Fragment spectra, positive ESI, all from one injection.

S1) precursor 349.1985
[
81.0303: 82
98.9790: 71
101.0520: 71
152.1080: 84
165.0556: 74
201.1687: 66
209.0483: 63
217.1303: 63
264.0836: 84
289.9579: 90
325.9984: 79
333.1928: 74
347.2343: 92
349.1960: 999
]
Best ion formula, uncertain: C20H29O5+. This scan alone may not settle the call. tR 3.1 min.

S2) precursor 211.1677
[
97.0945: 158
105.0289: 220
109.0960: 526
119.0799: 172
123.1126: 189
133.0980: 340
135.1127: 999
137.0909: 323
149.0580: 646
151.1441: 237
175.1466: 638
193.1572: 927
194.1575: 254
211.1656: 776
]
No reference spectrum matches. No confident formula. Mass differences fit H2O to 193.1572, 2 H2O to 175.1466. tR 2.8 min.

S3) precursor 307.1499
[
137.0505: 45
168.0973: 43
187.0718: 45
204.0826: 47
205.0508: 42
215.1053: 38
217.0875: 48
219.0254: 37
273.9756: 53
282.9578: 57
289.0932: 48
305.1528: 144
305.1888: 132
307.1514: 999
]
Best ion formula, uncertain: C15H24NaO5+. This scan alone may not settle the call. tR 2.8 min.

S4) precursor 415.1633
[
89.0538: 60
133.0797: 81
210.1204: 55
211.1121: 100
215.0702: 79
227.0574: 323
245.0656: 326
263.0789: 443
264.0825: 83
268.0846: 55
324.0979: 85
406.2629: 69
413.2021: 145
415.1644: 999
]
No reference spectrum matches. No confident formula. Mass differences fit C3H9NO2 to 324.0979. tR 2.8 min.

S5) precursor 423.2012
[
131.0465: 55
154.0579: 54
163.0793: 54
167.0691: 999 (C9H11O3+)
177.0885: 49 (C11H13O2+)
187.0697: 44
193.0831: 108 (C11H13O3+)
234.1172: 71
319.1096: 43
355.1563: 231
387.1802: 79 (C22H27O6+ (2 H2O lost))
405.1916: 214 (C22H29O7+ (H2O lost))
421.1767: 48
421.2303: 56
]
C22H31O8+; most likely C22H30O8 as [M+H]+. No structure assigned. Confidence 0.71. tR 2.7 min.
Chance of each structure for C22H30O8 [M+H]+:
  5,5'-Dimethoxysecoisolariciresinol, COc1cc(CC(CO)C(CO)Cc2cc(OC)c(O)c(OC)c2)cc(OC)c1O, p=0.40
  something else, p=0.60

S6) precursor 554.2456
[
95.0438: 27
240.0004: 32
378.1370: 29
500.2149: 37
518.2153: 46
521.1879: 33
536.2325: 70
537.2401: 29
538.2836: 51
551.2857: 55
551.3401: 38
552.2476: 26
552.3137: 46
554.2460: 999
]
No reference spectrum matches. No confident formula. Mass differences fit H2O to 536.2325, 3 H2O to 500.2149. tR 3.2 min.

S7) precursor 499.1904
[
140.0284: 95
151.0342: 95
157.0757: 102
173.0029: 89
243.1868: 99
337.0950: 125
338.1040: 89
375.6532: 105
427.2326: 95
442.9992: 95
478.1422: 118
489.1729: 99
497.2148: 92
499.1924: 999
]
The ion is C25H32NaO9+. Another ion of the same compound would help confirm this. tR 2.7 min.

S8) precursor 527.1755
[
181.0481: 999 (C9H9O4+)
182.0535: 85
185.0791: 260 (C9H13O4+)
199.0601: 80 (C9H11O5+)
325.0925: 126 (C15H17O8+)
343.1012: 120 (C15H19O9+ (C9H12O4 lost))
344.0974: 49
524.7800: 37
]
[M+H]+ of C24H30O13; a weak lead is COc1cc(C(=O)OCC2OC(Oc3cc(OC)c(OC)c(OC)c3)C(O)C(O)C2O)cc(OC)c1O or something close to it. Confidence 0.52. tR 2.8 min.
Chance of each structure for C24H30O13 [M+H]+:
  COc1cc(C(=O)OCC2OC(Oc3cc(OC)c(OC)c(OC)c3)C(O)C(O)C2O)cc(OC)c1O, p=0.12
  COc1cc(OC)c(OC2OC(COC(=O)c3cc(OC)c(O)c(OC)c3)C(O)C(O)C2O)c(OC)c1 (in silico), p=0.04
  something else, p=0.84

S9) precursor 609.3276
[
180.0996: 559
181.0770: 114 (C12H9N2+)
271.0818: 103
303.1682: 999
304.1721: 144
324.1773: 94
374.0174: 100
376.0731: 103
427.1989: 120 (C22H27N4O5+ (C11H18O2 lost))
435.2390: 108
437.2700: 114
485.2427: 103 (C30H33N2O4+ (C3H12N2O3 lost))
606.2960: 129
609.3267: 281 (C33H45N4O7+ precursor)
]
C33H45N4O7+; most likely C33H44N4O7 as [M+H]+. No structure assigned. This scan alone may not settle the call. Confidence 0.81. tR 3.3 min.
Chance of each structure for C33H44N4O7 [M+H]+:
  CCC1=C(C)C(Cc2[nH]c(Cc3[nH]c(CC4NC(=O)C(C)=C4CCO)c(C)c3CCC(=O)O)c(CCC(=O)O)c2C)NC1=O, p=0.25
  CC=C1C(=O)NC(Cc2[nH]c(Cc3[nH]c(=CC4NC(=O)C(C)C4CC)c(=CO)c3CCC(=O)O)c(CCC(=O)O)c2C)C1C, p=0.03
  CCC1C(=O)NC(Cc2[nH]c(Cc3[nH]c(C=C4NC(=O)C(C)C4CC)c(C)c3CCC(=O)O)c(CCC(=O)O)c2C)C1=CO, p=0.03
  something else, p=0.69

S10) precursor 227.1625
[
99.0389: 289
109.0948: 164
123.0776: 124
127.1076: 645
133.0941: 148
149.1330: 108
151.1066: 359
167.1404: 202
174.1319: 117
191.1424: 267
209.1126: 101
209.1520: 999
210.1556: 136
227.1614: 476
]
C13H23O3+; most likely C13H22O3 as [M+H]+. No structure assigned. Some main peaks are unassigned, so the spectrum may be mixed. tR 2.7 min.

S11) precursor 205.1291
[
105.0337: 22 (C7H5O+ (C3H13N2Na lost))
154.9936: 25
161.9993: 20
172.0933: 25
175.0829: 22 (C8H12N2NaO+ (C2H6 lost))
176.0454: 17
178.1195: 195 (C9H17NNaO+ (HCN lost))
178.1465: 24
184.0721: 18
194.1070: 37
195.0343: 23
195.1054: 32
203.0661: 18
205.1290: 999 (C10H18N2NaO+ precursor)
]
The ion is C10H18N2NaO+. This scan alone may not settle the call. Confidence 0.92. tR 3.0 min.

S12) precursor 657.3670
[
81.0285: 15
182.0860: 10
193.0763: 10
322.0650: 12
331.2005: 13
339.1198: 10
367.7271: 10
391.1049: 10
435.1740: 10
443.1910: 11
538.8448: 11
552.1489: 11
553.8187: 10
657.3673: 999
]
The ion is C28H58NaO15+. Another ion of the same compound would help confirm this. tR 2.7 min.

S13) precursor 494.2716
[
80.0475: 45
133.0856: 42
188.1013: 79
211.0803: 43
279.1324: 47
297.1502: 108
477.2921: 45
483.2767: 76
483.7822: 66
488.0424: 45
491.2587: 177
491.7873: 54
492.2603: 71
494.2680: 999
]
Best ion formula, uncertain: C26H40NO8+. Another ion of the same compound would help confirm this. tR 2.9 min.

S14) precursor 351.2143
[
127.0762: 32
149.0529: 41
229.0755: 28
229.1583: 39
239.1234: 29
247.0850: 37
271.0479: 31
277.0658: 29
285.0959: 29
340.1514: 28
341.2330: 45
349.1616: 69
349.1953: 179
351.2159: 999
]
Best ion formula, uncertain: C18H32NaO5+. This scan alone may not settle the call. tR 3.2 min.

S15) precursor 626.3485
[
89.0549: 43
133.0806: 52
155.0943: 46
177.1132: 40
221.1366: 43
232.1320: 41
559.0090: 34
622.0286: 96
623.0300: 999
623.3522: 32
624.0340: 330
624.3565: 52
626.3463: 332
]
Best ion formula, uncertain: C32H52NO11+. This scan alone may not settle the call. Some main peaks are unassigned, so the spectrum may be mixed. tR 3.0 min.

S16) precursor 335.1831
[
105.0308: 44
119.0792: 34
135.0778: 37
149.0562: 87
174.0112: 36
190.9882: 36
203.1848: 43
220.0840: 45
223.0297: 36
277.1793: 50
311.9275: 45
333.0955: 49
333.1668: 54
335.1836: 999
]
Best ion formula, uncertain: C17H28NaO5+. Another ion of the same compound would help confirm this. tR 3.2 min.

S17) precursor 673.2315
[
135.1136: 107
181.0476: 999 (C9H9O4+)
199.0545: 107
251.0886: 137 (C13H15O5+)
313.1263: 107 (C15H21O7+)
325.1044: 128 (C19H17O5+)
343.0996: 247 (C15H19O9+)
465.1725: 116 (C23H29O10+)
475.2583: 107
482.1284: 104
517.2014: 122 (C27H33O10+ (C3H8O7 lost))
592.5986: 104
603.2134: 161
671.3479: 125
]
C30H41O17+; most likely C30H40O17 as [M+H]+. No structure assigned. This scan alone may not settle the call. Confidence 0.91. tR 2.7 min.

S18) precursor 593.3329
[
343.1649: 757
344.1709: 405
345.1765: 95
466.2334: 53
467.2403: 66 (C28H35O6+ (C5H10N4 lost))
468.2486: 106
469.2539: 95 (C28H37O6+ (C5H8N4 lost))
470.2620: 47
591.3169: 999
593.3325: 994 (C33H45N4O6+ precursor)
]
C33H45N4O6+; most likely C33H44N4O6 as [M+H]+. No structure assigned. Class: Tetrapyrroles and derivatives. Confidence 0.85. tR 3.0 min.
Chance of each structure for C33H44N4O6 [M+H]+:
  CCC1=C(C)C(=O)NC1CC1=NC(=Cc2[nH]c(CC3NC(=O)C(CC)C3C)c(C)c2CCC(=O)O)C(CCC(=O)O)=C1C (in silico), p=0.12
  CCC=C(C)C(Cc1[nH]c(C=C2N=C(CC3NC(=O)C(C)=C3CC)C(C)=C2CCC(=O)O)c(CCC(=O)O)c1C)NC=O, p=0.04
  something else, p=0.84

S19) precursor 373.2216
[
109.0968: 85
119.0828: 40
133.0979: 38
135.1138: 186
137.0907: 39
149.1274: 40
151.1453: 60
175.1462: 115 (C13H19+ (C6H14O7 lost))
193.1566: 213 (C13H21O+ (C6H12O6 lost))
211.1677: 999 (C13H23O2+ (C6H10O5 lost))
212.1708: 112
]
C19H33O7+; most likely C19H32O7 as [M+H]+. No structure assigned. This scan alone may not settle the call. Confidence 0.74. tR 2.8 min.

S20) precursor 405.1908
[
163.0726: 158
167.0684: 999 (C9H11O3+)
181.0809: 84
187.0748: 82 (C12H11O2+)
215.0679: 54 (C13H11O3+ (C9H18O4 lost))
215.1087: 70
232.1012: 56
243.0696: 56
259.0536: 63
295.1330: 84 (C19H19O3+ (C3H10O4 lost))
345.1229: 73
355.1510: 200 (C21H23O5+ (CH6O2 lost))
387.1709: 165
405.1921: 165 (C22H29O7+ precursor)
]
Best ion formula, uncertain: C22H29O7+. Confidence 0.79. tR 2.7 min.
Chance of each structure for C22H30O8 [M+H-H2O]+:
  5,5'-Dimethoxysecoisolariciresinol, COc1cc(CC(CO)C(CO)Cc2cc(OC)c(O)c(OC)c2)cc(OC)c1O, p=0.15
  something else, p=0.85

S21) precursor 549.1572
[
233.0758: 48 (C11H14NaO4+)
254.1038: 19
295.0545: 20
319.1415: 23
337.0988: 207 (C9H21O13+)
338.1162: 19
404.1313: 23
415.1348: 22
490.0616: 25
534.1380: 19
535.2466: 19
546.1608: 28
547.1771: 20
549.1566: 999 (C24H30NaO13+ precursor)
]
C24H30NaO13+; most likely C24H30O13 as [M+Na]+. No structure assigned. Another ion of the same compound would help confirm this. Confidence 0.70. tR 2.8 min.

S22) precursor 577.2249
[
83.0422: 11
236.1192: 24
261.1100: 24
265.1455: 11
267.1560: 120
337.1077: 75 (C11H22NaO10+)
338.1161: 22
365.1400: 27
366.1381: 14
468.0965: 12
574.2184: 15
574.7137: 11
575.2277: 16
577.2241: 999 (C27H38NaO12+ precursor)
]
C27H38NaO12+; most likely C27H38O12 as [M+Na]+. No structure assigned. Another ion of the same compound would help confirm this. Confidence 0.85. tR 2.7 min.

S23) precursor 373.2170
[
109.0964: 76
133.0963: 35
135.1118: 154
136.1196: 38
137.0908: 36
151.1099: 31
165.1617: 32
175.1464: 141 (C13H19+ (C6H14O7 lost))
191.1436: 87 (C13H19O+ (C6H14O6 lost))
193.1560: 232 (C13H21O+ (C6H12O6 lost))
194.1604: 40
211.1668: 999 (C13H23O2+ (C6H10O5 lost))
212.1719: 124
]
C19H33O7+; most likely C19H32O7 as [M+H]+. No structure assigned. Confidence 0.76. tR 2.8 min.

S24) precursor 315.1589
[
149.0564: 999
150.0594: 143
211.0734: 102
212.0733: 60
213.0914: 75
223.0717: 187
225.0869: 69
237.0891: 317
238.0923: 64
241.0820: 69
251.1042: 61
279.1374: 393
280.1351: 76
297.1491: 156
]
The ion is C19H23O4+. This scan alone may not settle the call. Some main peaks are unassigned, so the spectrum may be mixed. tR 2.9 min.

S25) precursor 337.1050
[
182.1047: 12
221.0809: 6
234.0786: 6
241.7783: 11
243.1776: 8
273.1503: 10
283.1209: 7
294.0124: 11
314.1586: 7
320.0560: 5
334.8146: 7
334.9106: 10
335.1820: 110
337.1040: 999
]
The ion is C18H18NaO5+. Another ion of the same compound would help confirm this. tR 3.0 min.

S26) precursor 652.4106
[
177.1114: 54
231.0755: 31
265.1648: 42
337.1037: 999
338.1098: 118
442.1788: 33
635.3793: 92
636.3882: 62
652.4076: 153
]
Best ion formula, uncertain: C28H62NO15+. tR 2.7 min.

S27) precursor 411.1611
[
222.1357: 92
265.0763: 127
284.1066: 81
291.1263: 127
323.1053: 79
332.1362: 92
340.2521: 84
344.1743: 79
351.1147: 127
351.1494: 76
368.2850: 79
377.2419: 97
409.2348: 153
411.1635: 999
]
Best ion formula, uncertain: C18H28NaO9+. This scan alone may not settle the call. tR 3.3 min.

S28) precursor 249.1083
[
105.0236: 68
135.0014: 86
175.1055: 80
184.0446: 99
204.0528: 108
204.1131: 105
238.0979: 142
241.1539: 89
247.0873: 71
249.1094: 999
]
The ion is C12H18NaO4+. Another ion of the same compound would help confirm this. tR 3.1 min.

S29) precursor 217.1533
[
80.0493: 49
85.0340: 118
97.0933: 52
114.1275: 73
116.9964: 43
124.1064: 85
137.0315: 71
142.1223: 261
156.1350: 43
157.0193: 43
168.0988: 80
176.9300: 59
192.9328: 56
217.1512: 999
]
Best ion formula, uncertain: C10H21N2O3+. This scan alone may not settle the call. tR 2.7 min.

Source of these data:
Species: Homo sapiens
Acquired on: maXis
Study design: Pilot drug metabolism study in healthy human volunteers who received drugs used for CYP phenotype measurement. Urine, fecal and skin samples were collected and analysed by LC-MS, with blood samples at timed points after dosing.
Clinical group: healthy
Material: feces
Data set: DrugMetabolism
Repository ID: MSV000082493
